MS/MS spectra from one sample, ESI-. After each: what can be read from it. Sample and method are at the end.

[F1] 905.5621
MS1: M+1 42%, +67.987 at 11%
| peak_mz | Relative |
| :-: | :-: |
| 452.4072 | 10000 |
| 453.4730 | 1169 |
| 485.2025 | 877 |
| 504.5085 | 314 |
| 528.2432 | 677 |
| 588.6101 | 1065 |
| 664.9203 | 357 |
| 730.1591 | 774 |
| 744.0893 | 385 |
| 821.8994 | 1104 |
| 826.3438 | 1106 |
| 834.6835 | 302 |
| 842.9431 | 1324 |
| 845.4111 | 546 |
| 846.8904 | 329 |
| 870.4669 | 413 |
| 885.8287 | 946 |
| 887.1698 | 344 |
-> Best ion formula, uncertain: C42H87N2O14P2-. Another ion of the same compound would help confirm this. Retention time: 84.1 min. Collision energy 35.

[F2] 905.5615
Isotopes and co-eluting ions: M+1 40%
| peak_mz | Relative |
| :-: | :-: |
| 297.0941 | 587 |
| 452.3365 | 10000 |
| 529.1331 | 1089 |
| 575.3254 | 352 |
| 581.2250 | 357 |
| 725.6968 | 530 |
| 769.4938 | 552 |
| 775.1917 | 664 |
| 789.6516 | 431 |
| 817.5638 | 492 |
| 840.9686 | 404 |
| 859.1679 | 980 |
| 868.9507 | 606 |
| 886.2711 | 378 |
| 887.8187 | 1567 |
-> Tentatively the lipid LPE 16:0 (C21H44NO7P, [2M-H]-). Another ion of the same compound would help confirm this. (p = 0.61). Retention time: 84.2 min. Collision energy 35.
Peak assignments: 452.3365 C26H46NO5- | 769.4938 C37H75N2O10P2-

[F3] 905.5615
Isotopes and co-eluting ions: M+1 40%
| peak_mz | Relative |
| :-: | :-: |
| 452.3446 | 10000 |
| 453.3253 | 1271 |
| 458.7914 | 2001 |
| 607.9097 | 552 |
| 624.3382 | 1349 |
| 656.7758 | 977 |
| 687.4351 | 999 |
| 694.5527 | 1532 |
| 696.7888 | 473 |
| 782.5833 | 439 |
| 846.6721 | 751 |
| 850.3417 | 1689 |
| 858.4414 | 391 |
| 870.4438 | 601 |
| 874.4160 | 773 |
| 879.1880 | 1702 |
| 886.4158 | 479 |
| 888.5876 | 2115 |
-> Tentatively the lipid LPE 16:0 (C21H44NO7P, [2M-H]-). Another ion of the same compound would help confirm this. (p = 0.61). Retention time: 84.2 min. Collision energy 35.
Peak assignments: 687.4351 C33H69O10P2- | 694.5527 C41H77NO5P-

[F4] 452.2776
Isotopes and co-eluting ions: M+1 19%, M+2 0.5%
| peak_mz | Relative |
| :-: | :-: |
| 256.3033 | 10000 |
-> Best ion formula, uncertain: C21H43NO7P-. A better scan would help confirm this. Retention time: 84.2 min. Collision energy 35.

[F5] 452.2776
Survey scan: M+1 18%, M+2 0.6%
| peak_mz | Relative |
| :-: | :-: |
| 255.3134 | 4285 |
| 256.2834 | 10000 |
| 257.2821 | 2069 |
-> Best ion formula, uncertain: C21H43NO7P-. A better scan would help confirm this. Retention time: 84.2 min. Collision energy 35.

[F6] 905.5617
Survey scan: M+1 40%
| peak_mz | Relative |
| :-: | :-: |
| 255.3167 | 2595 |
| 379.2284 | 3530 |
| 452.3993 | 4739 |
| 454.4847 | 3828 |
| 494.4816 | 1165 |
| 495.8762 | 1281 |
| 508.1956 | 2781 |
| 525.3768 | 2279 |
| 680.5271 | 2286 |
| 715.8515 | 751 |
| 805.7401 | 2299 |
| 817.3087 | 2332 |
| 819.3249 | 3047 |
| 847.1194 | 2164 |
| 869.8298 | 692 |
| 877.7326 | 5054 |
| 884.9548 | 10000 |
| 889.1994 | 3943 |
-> Best ion formula, uncertain: C42H87N2O14P2-. Another ion of the same compound would help confirm this. Some main peaks are unassigned, so the spectrum may be mixed. Retention time: 84.2 min. Collision energy 35.

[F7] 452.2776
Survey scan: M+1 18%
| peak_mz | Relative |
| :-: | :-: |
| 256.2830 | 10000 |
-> Best ion formula, uncertain: C21H43NO7P-. A better scan would help confirm this. Retention time: 84.2 min. Collision energy 35.

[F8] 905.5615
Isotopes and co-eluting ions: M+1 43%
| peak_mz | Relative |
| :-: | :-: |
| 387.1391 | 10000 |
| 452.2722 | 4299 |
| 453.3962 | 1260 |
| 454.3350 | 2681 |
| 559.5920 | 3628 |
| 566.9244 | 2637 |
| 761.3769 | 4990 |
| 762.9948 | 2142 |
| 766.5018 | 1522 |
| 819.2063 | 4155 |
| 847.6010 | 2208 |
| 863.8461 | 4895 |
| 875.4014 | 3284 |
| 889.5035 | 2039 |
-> Best ion formula, uncertain: C42H87N2O14P2-. Another ion of the same compound would help confirm this. Some main peaks are unassigned, so the spectrum may be mixed. Retention time: 84.2 min. Collision energy 35.

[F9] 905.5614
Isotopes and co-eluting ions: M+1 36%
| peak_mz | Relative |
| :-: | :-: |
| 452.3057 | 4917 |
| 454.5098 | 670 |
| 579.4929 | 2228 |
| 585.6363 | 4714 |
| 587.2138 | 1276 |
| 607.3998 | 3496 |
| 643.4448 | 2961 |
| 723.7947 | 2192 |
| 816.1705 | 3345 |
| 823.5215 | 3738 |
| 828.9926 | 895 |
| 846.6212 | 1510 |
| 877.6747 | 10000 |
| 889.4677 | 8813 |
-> Best ion formula, uncertain: C42H87N2O14P2-. Another ion of the same compound would help confirm this. Some main peaks are unassigned, so the spectrum may be mixed. Retention time: 84.3 min. Collision energy 35.

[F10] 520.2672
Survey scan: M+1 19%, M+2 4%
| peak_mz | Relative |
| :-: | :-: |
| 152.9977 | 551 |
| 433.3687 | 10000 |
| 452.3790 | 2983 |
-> Best ion formula, uncertain: C24H43NO9P-. Some main peaks are unassigned, so the spectrum may be mixed. Retention time: 84.3 min. Collision energy 35.

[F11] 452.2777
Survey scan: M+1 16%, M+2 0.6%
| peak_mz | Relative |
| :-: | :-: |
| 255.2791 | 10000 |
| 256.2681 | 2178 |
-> Best ion formula, uncertain: C21H43NO7P-. A better scan would help confirm this. Retention time: 84.5 min. Collision energy 35.

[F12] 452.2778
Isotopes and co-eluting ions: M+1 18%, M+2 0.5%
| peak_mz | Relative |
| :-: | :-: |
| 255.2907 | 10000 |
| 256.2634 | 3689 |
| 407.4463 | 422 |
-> Best ion formula, uncertain: C21H43NO7P-. A better scan would help confirm this. Retention time: 84.6 min. Collision energy 35.

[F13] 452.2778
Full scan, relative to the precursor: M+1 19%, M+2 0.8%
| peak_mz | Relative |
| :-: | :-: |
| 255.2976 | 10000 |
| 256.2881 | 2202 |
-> Best ion formula, uncertain: C21H43NO7P-. A better scan would help confirm this. Retention time: 84.6 min. Collision energy 35.

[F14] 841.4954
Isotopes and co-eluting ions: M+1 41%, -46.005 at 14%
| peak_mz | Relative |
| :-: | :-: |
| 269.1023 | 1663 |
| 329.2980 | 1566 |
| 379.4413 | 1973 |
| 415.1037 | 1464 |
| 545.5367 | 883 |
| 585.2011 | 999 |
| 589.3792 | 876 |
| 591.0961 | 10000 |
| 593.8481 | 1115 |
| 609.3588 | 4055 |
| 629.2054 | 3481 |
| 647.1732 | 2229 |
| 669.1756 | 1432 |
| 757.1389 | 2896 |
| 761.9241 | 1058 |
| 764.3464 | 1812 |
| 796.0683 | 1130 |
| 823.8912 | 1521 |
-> Best ion formula, uncertain: C44H73O15-. Some main peaks are unassigned, so the spectrum may be mixed. Retention time: 84.8 min. Collision energy 35.

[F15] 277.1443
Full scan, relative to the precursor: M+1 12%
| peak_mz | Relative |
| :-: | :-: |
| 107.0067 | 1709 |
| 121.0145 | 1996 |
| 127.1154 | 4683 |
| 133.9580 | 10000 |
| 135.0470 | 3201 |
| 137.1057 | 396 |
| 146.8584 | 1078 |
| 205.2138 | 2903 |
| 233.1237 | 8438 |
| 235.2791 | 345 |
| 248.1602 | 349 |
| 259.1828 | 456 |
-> Best ion formula, uncertain: C16H21O4-. Some main peaks are unassigned, so the spectrum may be mixed. Retention time: 85.2 min. Collision energy 35.

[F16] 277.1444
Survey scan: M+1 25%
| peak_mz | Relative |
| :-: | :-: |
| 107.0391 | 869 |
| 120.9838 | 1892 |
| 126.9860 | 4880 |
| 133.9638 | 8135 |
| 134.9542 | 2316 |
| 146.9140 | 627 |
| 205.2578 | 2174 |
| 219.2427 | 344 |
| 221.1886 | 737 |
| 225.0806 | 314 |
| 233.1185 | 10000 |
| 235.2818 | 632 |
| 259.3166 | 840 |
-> Best ion formula, uncertain: C16H21O4-. Some main peaks are unassigned, so the spectrum may be mixed. Retention time: 85.2 min. Collision energy 35.

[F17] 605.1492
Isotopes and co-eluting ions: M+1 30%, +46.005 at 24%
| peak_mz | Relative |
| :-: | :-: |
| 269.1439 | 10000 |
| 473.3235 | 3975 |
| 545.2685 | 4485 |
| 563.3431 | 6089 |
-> Ion formula C28H29O15-; adduct and structure open. A better scan would help confirm this. Some main peaks are unassigned, so the spectrum may be mixed. Retention time: 85.4 min. Collision energy 35.

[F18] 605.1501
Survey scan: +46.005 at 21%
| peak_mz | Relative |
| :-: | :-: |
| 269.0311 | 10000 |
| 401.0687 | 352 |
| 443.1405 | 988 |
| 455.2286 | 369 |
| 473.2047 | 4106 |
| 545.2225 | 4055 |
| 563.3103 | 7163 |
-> Ion formula C28H29O15-; adduct and structure open. A better scan would help confirm this. Some main peaks are unassigned, so the spectrum may be mixed. Retention time: 85.4 min. Collision energy 35.

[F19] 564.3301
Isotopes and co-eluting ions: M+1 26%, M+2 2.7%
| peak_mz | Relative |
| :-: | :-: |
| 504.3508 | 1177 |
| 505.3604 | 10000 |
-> Best ion formula, uncertain: C27H51NO9P-. A better scan would help confirm this. Retention time: 85.5 min. Collision energy 35.

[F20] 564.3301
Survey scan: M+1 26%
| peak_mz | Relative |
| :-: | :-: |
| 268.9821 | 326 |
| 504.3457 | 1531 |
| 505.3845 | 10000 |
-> Best ion formula, uncertain: C27H51NO9P-. A better scan would help confirm this. Some main peaks are unassigned, so the spectrum may be mixed. Retention time: 85.5 min. Collision energy 35.

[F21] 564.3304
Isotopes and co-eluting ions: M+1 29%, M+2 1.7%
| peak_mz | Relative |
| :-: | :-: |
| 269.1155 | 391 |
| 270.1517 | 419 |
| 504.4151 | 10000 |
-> Best ion formula, uncertain: C27H51NO9P-. Some main peaks are unassigned, so the spectrum may be mixed. Retention time: 85.6 min. Collision energy 35.

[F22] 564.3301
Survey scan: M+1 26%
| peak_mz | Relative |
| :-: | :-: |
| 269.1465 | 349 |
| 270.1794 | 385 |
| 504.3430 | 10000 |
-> Best ion formula, uncertain: C27H51NO9P-. A better scan would help confirm this. Retention time: 85.6 min. Collision energy 35.

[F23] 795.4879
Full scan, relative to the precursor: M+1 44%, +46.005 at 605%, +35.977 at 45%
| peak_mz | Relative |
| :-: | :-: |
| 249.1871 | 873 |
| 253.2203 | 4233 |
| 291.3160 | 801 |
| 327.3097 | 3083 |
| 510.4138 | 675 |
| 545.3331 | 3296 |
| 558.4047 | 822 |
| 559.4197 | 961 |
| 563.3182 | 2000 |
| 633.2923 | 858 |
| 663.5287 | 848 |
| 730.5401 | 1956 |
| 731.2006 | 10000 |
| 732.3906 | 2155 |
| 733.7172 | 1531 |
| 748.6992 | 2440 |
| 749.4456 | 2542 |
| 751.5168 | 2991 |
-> Best ion formula, uncertain: C43H71O13-. A better scan would help confirm this. Some main peaks are unassigned, so the spectrum may be mixed. Retention time: 85.6 min. Collision energy 35.

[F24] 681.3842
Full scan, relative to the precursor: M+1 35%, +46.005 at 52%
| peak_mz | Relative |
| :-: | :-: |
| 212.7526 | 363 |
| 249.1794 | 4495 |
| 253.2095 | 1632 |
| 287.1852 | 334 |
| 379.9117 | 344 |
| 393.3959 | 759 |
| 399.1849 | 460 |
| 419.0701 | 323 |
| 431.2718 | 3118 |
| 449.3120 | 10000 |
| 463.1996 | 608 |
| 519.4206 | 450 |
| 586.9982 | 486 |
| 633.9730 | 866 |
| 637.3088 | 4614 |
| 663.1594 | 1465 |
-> Best ion formula, uncertain: C36H57O12-. Some main peaks are unassigned, so the spectrum may be mixed. Retention time: 85.7 min. Collision energy 35.

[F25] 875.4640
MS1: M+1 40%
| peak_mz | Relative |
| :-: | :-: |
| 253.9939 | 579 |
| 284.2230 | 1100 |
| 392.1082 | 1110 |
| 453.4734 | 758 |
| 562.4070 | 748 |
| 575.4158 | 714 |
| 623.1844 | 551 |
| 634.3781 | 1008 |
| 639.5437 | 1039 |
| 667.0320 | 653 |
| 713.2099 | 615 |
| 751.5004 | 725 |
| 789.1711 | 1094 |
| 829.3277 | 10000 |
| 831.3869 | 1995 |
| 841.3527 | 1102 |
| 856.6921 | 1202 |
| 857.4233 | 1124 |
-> Best ion formula, uncertain: C43H71O18-. Some main peaks are unassigned, so the spectrum may be mixed. Retention time: 85.9 min. Collision energy 35.

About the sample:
Listed for the study as a whole: Petroselinum crispum, blank sample
Acquired on: LTQ-FT (Thermo Fisher Scientific)
Sample: tissue: shoot; organism: Petroselinum crispum; treatment: cultivation shelf grown, 34S labeled
Title: LC-MS analysis of parsley
